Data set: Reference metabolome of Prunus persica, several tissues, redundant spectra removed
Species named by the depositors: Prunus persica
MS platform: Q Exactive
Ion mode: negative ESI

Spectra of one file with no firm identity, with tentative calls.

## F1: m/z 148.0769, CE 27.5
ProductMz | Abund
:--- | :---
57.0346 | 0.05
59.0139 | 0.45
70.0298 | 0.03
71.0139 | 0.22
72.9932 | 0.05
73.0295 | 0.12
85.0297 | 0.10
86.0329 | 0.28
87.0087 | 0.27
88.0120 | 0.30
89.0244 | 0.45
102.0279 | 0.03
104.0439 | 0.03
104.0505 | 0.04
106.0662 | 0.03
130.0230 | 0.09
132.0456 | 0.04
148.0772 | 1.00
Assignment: Small ions: 106.0662 C7H8N-, 104.0505 C7H6N-, 70.0298 C3H4NO-.

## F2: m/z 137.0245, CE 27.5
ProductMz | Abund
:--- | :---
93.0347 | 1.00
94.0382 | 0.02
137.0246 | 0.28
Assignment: [M-H]- of C7H6O3; best candidate, uncertain: Salicylic acid, O=C(O)c1ccccc1O.
Peak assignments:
93.0347: C6H5O- (CO2 lost)
137.0246: C7H5O3- precursor
Candidates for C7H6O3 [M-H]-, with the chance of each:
Salicylic acid, O=C(O)c1ccccc1O: 52%
4-Hydroxybenzoic acid, O=C(O)c1ccc(O)cc1: 18%
O=C(O)C1=CC(=CO)C=C1: 5%
other: 25%

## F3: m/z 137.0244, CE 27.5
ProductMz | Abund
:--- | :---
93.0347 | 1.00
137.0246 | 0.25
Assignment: [M-H]- of C7H6O3; best candidate, uncertain: Salicylic acid, O=C(O)c1ccccc1O.
Peak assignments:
93.0347: C6H5O- (CO2 lost)
137.0246: C7H5O3- precursor
Candidates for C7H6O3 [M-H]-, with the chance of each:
Salicylic acid, O=C(O)c1ccccc1O: 52%
4-Hydroxybenzoic acid, O=C(O)c1ccc(O)cc1: 18%
O=C(O)C1=CC(=CO)C=C1: 5%
other: 25%

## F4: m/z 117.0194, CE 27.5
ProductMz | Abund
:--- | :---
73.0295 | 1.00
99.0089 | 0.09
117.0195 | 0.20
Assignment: [M-H]- of C4H6O4, probably Succinic acid, O=C(O)CCC(=O)O.
Peak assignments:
73.0295: C3H5O2- (CO2 lost)
99.0089: C4H3O3- (H2O lost)
117.0195: C4H5O4- precursor
Candidates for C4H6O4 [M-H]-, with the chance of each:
Succinic acid, O=C(O)CCC(=O)O: 73%
other: 27%
